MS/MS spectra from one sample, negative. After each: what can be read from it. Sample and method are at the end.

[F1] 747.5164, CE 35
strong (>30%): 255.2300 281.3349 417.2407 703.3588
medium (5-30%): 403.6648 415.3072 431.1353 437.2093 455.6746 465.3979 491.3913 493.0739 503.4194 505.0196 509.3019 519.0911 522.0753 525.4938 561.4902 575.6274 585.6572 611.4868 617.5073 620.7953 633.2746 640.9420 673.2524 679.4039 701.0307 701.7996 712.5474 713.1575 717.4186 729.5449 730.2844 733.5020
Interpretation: Tentative composition C40H76O10P-. Much of the strong signal is not assigned to this ion. The spectrum may be mixed. Eluted at 5747 s.

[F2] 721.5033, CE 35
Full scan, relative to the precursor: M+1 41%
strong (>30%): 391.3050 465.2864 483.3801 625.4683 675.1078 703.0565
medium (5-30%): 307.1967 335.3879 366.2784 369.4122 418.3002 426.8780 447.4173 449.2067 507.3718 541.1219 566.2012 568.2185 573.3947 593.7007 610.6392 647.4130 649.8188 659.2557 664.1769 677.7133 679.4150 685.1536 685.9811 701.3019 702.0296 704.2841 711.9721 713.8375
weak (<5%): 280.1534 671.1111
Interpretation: Tentative composition C38H74O10P-. This scan alone may not settle the call. Eluted at 5767 s.

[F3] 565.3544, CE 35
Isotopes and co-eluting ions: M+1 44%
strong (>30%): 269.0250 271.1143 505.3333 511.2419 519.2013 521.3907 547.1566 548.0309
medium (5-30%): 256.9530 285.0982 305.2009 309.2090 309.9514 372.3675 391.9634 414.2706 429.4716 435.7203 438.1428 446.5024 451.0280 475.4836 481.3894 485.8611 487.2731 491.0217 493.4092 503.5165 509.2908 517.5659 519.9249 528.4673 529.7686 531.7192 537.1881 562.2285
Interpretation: Neutral losses: C4H8 to 509.2908, C2H4O2 to 505.3333. Eluted at 5774 s.

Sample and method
Listed for the study as a whole: Petroselinum crispum, blank sample
Mass spectrometer: LTQ-FT (Thermo Fisher Scientific)
Sample: tissue: root; organism: Petroselinum crispum; cultivar: Paramount; treatment: cultivation shelf grown
Data set: LC-MS analysis of parsley
